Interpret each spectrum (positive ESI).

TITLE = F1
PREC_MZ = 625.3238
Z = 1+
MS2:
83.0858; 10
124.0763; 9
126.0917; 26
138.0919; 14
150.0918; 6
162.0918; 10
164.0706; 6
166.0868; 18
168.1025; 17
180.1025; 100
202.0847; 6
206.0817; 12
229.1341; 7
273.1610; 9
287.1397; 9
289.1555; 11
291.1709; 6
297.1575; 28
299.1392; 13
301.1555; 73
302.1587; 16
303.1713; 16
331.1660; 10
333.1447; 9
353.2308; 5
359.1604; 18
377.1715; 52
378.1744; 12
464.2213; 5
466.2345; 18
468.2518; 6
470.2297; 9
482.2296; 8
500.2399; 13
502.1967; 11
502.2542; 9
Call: Best ion formula, uncertain: C33H45N4O8+. Another ion of the same compound would help confirm this. Retention 3.8 min.
Peaks: 83.0858 = C6H11+ | 124.0763 = C7H10NO+ | 126.0917 = C7H12NO+ | 138.0919 = C8H12NO+ | 150.0918 = C9H12NO+ | 162.0918 = C10H12NO+ | 164.0706 = C9H10NO2+ | 166.0868 = C9H12NO2+ | 168.1025 = C9H14NO2+ | 180.1025 = C10H14NO2+ | 206.0817 = C11H12NO3+ | 229.1341 = C14H17N2O+ | 273.1610 = C16H21N2O2+ | 287.1397 = C16H19N2O3+ | 289.1555 = C16H21N2O3+ | 291.1709 = C16H23N2O3+ | 297.1575 = C13H21N4O4+ | 299.1392 = C17H19N2O3+ | 301.1555 = C17H21N2O3+ | 303.1713 = C17H23N2O3+ | 331.1660 = C18H23N2O4+ | 333.1447 = C17H21N2O5+ | 359.1604 = C19H23N2O5+ | 377.1715 = C19H25N2O6+ | 466.2345 = C26H32N3O5+ (C7H13NO3 lost) | 468.2518 = C26H34N3O5+ (C7H11NO3 lost) | 470.2297 = C25H32N3O6+ (C8H13NO2 lost) | 482.2296 = C26H32N3O6+ (C7H13NO2 lost) | 500.2399 = C26H34N3O7+ (C7H11NO lost) | 502.2542 = C26H36N3O7+ (C7H9NO lost)

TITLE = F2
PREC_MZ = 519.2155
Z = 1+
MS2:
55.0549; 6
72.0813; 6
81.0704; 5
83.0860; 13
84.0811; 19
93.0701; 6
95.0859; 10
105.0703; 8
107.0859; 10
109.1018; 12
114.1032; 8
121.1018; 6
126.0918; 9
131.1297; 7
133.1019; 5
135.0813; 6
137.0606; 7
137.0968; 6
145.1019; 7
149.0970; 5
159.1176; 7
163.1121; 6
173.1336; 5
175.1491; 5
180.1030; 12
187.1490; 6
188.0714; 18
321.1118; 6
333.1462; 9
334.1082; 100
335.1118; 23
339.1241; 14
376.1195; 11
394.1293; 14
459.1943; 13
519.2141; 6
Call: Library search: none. No confident formula. Precursor loses C2H4O2 to 459.1943. Low-mass fragments fit 173.1336 C13H17+, 163.1121 C11H15O+, 159.1176 C12H15+, 149.0970 C10H13O+, 145.1019 C11H13+, 137.0968 C9H13O+, 137.0606 C8H9O2+, 135.0813 C9H11O+, 133.1019 C10H13+, 131.1297 C5H15N4+, 126.0918 C7H12NO+, 121.1018 C9H13+, 114.1032 C5H12N3+, 109.1018 C8H13+, 107.0859 C8H11+, 105.0703 C8H9+, 95.0859 C7H11+, 93.0701 C7H9+, 84.0811 C5H10N+, 83.0860 C6H11+, 81.0704 C6H9+, 72.0813 C4H10N+, 55.0549 C4H7+. Retention 3.9 min.

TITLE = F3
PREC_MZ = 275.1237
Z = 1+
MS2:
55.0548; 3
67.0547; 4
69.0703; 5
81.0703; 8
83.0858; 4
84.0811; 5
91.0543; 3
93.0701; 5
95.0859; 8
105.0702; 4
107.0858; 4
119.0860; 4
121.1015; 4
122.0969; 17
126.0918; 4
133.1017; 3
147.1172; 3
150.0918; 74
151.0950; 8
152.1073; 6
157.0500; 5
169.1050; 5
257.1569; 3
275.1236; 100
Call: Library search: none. Ranked ion formulas (unconfirmed): C11H19N2O6+, score 0.27. Low-mass fragments fit 157.0500 C7H9O4+, 150.0918 C9H12NO+, 126.0918 C7H12NO+, 122.0969 C8H12N+, 121.1015 C9H13+, 119.0860 C9H11+, 105.0702 C8H9+, 93.0701 C7H9+, 84.0811 C5H10N+, 83.0858 C6H11+, 81.0703 C6H9+, 69.0703 C5H9+. Retention 3.9 min.

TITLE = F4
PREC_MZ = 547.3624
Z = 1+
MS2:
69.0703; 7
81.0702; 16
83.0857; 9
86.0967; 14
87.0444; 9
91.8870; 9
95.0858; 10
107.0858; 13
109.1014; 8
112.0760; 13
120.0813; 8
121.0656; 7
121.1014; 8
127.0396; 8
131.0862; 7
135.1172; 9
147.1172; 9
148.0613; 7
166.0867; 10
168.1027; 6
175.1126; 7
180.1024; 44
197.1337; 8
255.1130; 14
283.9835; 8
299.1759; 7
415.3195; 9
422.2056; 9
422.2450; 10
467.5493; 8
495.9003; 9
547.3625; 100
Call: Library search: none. No confident formula. Precursor loses C5H8O4 to 415.3195. Low-mass fragments fit 168.1027 C9H14NO2+, 147.1172 C11H15+, 135.1172 C10H15+, 131.0862 C10H11+, 127.0396 C6H7O3+, 121.1014 C9H13+, 121.0656 C8H9O+, 120.0813 C8H10N+, 112.0760 C6H10NO+, 109.1014 C8H13+, 107.0858 C8H11+, 95.0858 C7H11+, 87.0444 C4H7O2+, 86.0967 C5H12N+, 83.0857 C6H11+, 81.0702 C6H9+, 69.0703 C5H9+. Retention 3.9 min.

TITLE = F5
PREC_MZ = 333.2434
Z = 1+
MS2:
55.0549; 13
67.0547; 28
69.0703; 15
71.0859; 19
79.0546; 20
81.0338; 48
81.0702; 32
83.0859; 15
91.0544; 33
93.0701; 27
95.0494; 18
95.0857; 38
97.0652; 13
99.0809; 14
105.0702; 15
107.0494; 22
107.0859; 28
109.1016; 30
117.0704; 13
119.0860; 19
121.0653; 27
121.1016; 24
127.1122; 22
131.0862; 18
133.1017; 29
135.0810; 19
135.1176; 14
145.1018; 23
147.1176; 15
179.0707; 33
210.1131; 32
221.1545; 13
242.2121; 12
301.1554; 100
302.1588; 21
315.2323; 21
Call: Ion formula C21H33O3+; adduct and structure open. Retention 3.9 min.
Peaks: 55.0549 = C4H7+ | 67.0547 = C5H7+ | 69.0703 = C5H9+ | 71.0859 = C5H11+ | 79.0546 = C6H7+ | 81.0338 = C5H5O+ | 81.0702 = C6H9+ | 83.0859 = C6H11+ | 91.0544 = C7H7+ | 93.0701 = C7H9+ | 95.0494 = C6H7O+ | 95.0857 = C7H11+ | 97.0652 = C6H9O+ | 99.0809 = C6H11O+ | 105.0702 = C8H9+ | 107.0494 = C7H7O+ | 107.0859 = C8H11+ | 109.1016 = C8H13+ | 117.0704 = C9H9+ | 119.0860 = C9H11+ | 121.0653 = C8H9O+ | 121.1016 = C9H13+ | 127.1122 = C8H15O+ | 131.0862 = C10H11+ | 133.1017 = C10H13+ | 135.0810 = C9H11O+ (C12H22O2 lost) | 135.1176 = C10H15+ (C11H18O3 lost) | 145.1018 = C11H13+ (C10H20O3 lost) | 147.1176 = C11H15+ (C10H18O3 lost) | 179.0707 = C10H11O3+ (C11H22 lost) | 221.1545 = C14H21O2+ (C7H12O lost) | 315.2323 = C21H31O2+ (H2O lost)

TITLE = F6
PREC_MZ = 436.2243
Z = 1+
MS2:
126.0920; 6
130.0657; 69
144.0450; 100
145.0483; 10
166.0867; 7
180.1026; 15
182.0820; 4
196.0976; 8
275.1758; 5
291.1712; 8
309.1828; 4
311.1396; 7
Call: Best ion formula, uncertain: C25H30N3O4+. Retention 3.8 min.
Peaks: 126.0920 = C7H12NO+ | 130.0657 = C9H8N+ | 144.0450 = C9H6NO+ | 166.0867 = C9H12NO2+ | 180.1026 = C10H14NO2+ | 182.0820 = C9H12NO3+ | 196.0976 = C10H14NO3+ | 275.1758 = C16H23N2O2+ (C9H7NO2 lost) | 291.1712 = C16H23N2O3+ (C9H7NO lost) | 309.1828 = C16H25N2O4+ (C9H5N lost) | 311.1396 = C18H19N2O3+ (C7H11NO lost)

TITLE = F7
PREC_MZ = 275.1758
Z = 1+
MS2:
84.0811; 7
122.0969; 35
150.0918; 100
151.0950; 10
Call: Ion formula C16H23N2O2+; adduct and structure open. This scan alone may not settle the call. Retention 3.9 min.
Peaks: 84.0811 = C5H10N+ (C11H13NO2 lost) | 122.0969 = C8H12N+ (C8H11NO2 lost) | 150.0918 = C9H12NO+ (C7H11NO lost)

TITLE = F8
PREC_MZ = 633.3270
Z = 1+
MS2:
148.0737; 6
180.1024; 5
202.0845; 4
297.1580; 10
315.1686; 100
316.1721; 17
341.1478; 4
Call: Ion C33H46N4NaO7+, likely [M+Na]+ of C33H46N4O7; structure open. Likely class: Tetrapyrroles and derivatives. Another ion of the same compound would help confirm this. Retention 3.9 min.
Peaks: 148.0737 = C7H11NNaO+ | 180.1024 = C10H14NO2+ | 202.0845 = C10H13NNaO2+ | 297.1580 = C16H22N2NaO2+ | 315.1686 = C16H24N2NaO3+

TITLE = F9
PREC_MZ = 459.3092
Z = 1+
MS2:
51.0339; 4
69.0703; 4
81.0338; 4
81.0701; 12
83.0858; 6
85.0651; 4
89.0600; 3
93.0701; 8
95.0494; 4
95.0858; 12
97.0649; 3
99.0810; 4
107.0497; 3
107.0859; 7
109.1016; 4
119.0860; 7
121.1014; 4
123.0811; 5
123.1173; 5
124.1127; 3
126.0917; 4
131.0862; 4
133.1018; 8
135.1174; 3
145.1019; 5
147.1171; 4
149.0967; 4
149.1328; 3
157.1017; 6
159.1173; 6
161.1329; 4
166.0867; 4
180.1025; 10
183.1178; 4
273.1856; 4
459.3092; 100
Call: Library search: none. No confident formula. Low-mass fragments fit 161.1329 C12H17+, 159.1173 C12H15+, 157.1017 C12H13+, 149.1328 C11H17+, 149.0967 C10H13O+, 147.1171 C11H15+, 145.1019 C11H13+, 135.1174 C10H15+, 133.1018 C10H13+, 131.0862 C10H11+, 126.0917 C7H12NO+, 124.1127 C8H14N+, 123.1173 C9H15+, 123.0811 C8H11O+, 121.1014 C9H13+, 119.0860 C9H11+, 109.1016 C8H13+, 107.0859 C8H11+, 107.0497 C7H7O+, 99.0810 C6H11O+, 97.0649 C6H9O+, 95.0858 C7H11+, 95.0494 C6H7O+, 93.0701 C7H9+, 89.0600 C4H9O2+, 85.0651 C5H9O+, 83.0858 C6H11+, 81.0701 C6H9+, 81.0338 C5H5O+, 69.0703 C5H9+. Retention 3.9 min.

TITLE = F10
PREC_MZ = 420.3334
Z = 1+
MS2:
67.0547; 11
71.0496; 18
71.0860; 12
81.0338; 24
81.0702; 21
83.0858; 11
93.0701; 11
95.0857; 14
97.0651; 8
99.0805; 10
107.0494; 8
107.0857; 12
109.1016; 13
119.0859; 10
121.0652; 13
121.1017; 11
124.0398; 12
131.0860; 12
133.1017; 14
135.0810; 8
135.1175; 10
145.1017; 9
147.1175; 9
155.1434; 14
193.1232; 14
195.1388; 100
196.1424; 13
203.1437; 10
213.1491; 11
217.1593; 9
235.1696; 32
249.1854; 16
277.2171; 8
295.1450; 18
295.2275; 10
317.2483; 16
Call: Best ion formula, uncertain: C22H46NO6+. Another ion of the same compound would help confirm this. Retention 4.0 min.
Peaks: 67.0547 = C5H7+ | 71.0496 = C4H7O+ | 71.0860 = C5H11+ | 81.0338 = C5H5O+ | 81.0702 = C6H9+ | 83.0858 = C6H11+ | 93.0701 = C7H9+ | 95.0857 = C7H11+ | 97.0651 = C6H9O+ | 99.0805 = C6H11O+ | 107.0494 = C7H7O+ | 107.0857 = C8H11+ | 109.1016 = C8H13+ | 119.0859 = C9H11+ | 121.0652 = C8H9O+ | 121.1017 = C9H13+ | 131.0860 = C10H11+ | 133.1017 = C10H13+ | 135.0810 = C9H11O+ | 135.1175 = C10H15+ | 145.1017 = C11H13+ | 147.1175 = C11H15+ | 155.1434 = C10H19O+ | 193.1232 = C12H17O2+ | 195.1388 = C12H19O2+ | 203.1437 = C14H19O+ | 213.1491 = C12H21O3+ | 217.1593 = C15H21O+ | 317.2483 = C21H33O2+ (CH13NO4 lost)

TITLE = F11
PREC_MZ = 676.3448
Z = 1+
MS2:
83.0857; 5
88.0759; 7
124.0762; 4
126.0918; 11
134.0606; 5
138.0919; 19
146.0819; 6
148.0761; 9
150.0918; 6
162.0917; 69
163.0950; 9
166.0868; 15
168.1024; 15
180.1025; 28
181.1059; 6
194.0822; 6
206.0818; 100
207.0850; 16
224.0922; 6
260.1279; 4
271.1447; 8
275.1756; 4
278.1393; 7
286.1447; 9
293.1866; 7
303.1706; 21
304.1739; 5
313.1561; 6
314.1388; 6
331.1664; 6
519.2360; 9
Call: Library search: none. No confident formula. Low-mass fragments fit 150.0918 C9H12NO+, 146.0819 C6H12NO3+, 138.0919 C8H12NO+, 126.0918 C7H12NO+, 88.0759 C4H10NO+, 83.0857 C6H11+. Retention 3.8 min.

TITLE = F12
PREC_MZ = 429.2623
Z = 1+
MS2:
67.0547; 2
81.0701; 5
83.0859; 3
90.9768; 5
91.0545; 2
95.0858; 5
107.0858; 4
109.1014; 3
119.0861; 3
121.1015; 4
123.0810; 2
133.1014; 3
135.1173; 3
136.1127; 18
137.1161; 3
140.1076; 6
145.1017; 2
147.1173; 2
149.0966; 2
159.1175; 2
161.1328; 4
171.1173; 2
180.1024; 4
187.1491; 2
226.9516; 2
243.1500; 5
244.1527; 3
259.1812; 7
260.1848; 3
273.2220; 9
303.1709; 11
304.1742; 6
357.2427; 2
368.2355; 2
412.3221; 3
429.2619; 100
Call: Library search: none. No confident formula. Low-mass fragments fit 171.1173 C13H15+, 161.1328 C12H17+, 159.1175 C12H15+, 149.0966 C10H13O+, 147.1173 C11H15+, 145.1017 C11H13+, 140.1076 C8H14NO+, 136.1127 C9H14N+, 135.1173 C10H15+, 133.1014 C10H13+, 123.0810 C8H11O+, 121.1015 C9H13+, 119.0861 C9H11+, 109.1014 C8H13+, 107.0858 C8H11+, 95.0858 C7H11+, 91.0545 C7H7+, 83.0859 C6H11+, 81.0701 C6H9+, 67.0547 C5H7+. Retention 4.0 min.

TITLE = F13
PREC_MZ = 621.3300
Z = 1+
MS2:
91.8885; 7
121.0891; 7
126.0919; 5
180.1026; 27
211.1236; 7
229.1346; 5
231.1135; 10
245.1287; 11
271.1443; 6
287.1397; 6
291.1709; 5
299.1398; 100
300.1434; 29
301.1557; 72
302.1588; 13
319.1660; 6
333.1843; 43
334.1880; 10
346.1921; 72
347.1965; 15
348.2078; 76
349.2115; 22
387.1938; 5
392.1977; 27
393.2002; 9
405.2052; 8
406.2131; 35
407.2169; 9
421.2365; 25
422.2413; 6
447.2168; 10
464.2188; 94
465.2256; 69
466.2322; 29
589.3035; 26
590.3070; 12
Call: Ion C34H45N4O7+, likely [M+H]+ of C34H44N4O7; structure open. Retention 4.0 min.
Peaks: 126.0919 = C7H12NO+ | 180.1026 = C10H14NO2+ | 211.1236 = C14H15N2+ | 229.1346 = C14H17N2O+ | 231.1135 = C13H15N2O2+ | 245.1287 = C14H17N2O2+ | 271.1443 = C16H19N2O2+ | 287.1397 = C16H19N2O3+ | 291.1709 = C16H23N2O3+ | 299.1398 = C17H19N2O3+ | 301.1557 = C17H21N2O3+ | 319.1660 = C17H23N2O4+ | 333.1843 = C21H23N3O+• | 346.1921 = C22H24N3O+ | 348.2078 = C22H26N3O+ | 387.1938 = C21H27N2O5+ | 392.1977 = C23H26N3O3+ | 406.2131 = C24H28N3O3+ | 421.2365 = C25H31N3O3+• | 464.2188 = C26H30N3O5+ (C8H15NO2 lost) | 465.2256 = C26H31N3O5+• | 589.3035 = C33H41N4O6+ (CH4O lost)

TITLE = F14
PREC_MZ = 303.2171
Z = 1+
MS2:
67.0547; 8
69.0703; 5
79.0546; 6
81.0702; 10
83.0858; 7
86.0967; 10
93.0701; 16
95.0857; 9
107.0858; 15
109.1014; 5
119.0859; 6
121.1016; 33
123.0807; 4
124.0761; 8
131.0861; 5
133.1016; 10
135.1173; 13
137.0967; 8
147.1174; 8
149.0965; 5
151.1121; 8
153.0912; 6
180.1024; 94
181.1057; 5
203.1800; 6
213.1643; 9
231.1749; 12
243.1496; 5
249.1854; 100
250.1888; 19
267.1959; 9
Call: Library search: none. No confident formula. Precursor loses 3 H2O to 249.1854. Low-mass fragments fit 124.0761 C7H10NO+, 95.0857 C7H11+, 93.0701 C7H9+, 86.0967 C5H12N+, 83.0858 C6H11+, 81.0702 C6H9+, 79.0546 C6H7+, 67.0547 C5H7+. Retention 3.9 min.

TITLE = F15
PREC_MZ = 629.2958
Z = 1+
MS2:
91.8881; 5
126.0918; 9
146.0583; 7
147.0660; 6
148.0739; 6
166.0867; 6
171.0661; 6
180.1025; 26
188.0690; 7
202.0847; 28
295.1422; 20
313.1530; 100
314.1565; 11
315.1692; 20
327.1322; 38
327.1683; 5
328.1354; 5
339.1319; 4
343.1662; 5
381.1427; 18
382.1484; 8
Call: Ion C33H42N4NaO7+, likely [M+Na]+ of C33H42N4O7; structure open. Likely class: Tetrapyrroles and derivatives. Retention 3.9 min.
Peaks: 126.0918 = C7H12NO+ | 146.0583 = C7H9NNaO+ | 148.0739 = C7H11NNaO+ | 166.0867 = C9H12NO2+ | 180.1025 = C10H14NO2+ | 188.0690 = C9H11NNaO2+ | 202.0847 = C10H13NNaO2+ | 295.1422 = C16H20N2NaO2+ | 313.1530 = C16H22N2NaO3+ | 315.1692 = C16H24N2NaO3+ | 343.1662 = C19H23N2O4+

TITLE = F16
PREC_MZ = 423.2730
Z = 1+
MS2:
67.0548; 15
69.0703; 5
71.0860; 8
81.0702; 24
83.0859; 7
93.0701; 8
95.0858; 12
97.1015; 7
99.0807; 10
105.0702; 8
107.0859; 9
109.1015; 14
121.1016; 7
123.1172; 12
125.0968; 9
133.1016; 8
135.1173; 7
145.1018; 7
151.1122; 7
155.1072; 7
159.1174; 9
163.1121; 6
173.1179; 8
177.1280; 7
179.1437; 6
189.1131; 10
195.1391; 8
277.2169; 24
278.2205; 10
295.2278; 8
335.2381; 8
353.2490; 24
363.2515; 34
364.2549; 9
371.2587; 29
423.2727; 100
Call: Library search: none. No confident formula. Precursor loses C2H4O2 to 363.2515. Low-mass fragments fit 173.1179 C9H17O3+, 163.1121 C11H15O+, 159.1174 C12H15+, 155.1072 C9H15O2+, 151.1122 C10H15O+, 145.1018 C11H13+, 135.1173 C10H15+, 133.1016 C10H13+, 125.0968 C8H13O+, 123.1172 C9H15+, 121.1016 C9H13+, 109.1015 C8H13+, 107.0859 C8H11+, 105.0702 C8H9+, 99.0807 C6H11O+, 97.1015 C7H13+, 95.0858 C7H11+, 93.0701 C7H9+, 83.0859 C6H11+, 81.0702 C6H9+, 71.0860 C5H11+, 69.0703 C5H9+, 67.0548 C5H7+. Retention 3.8 min.

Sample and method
Organism or sample type: Homo sapiens
Mass spectrometer: Q Exactive
Study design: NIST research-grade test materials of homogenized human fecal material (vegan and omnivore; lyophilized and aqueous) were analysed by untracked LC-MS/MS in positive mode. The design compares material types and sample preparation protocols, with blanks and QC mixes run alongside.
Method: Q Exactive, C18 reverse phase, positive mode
Extract: methanol-water (1:1)
Treatment: omnivore diet
Material form: lyophilized
Material: feces
Project: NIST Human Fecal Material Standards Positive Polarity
Keywords: Fecal, Stool, Omnivore Fecal Material, Vegan Fecal Material
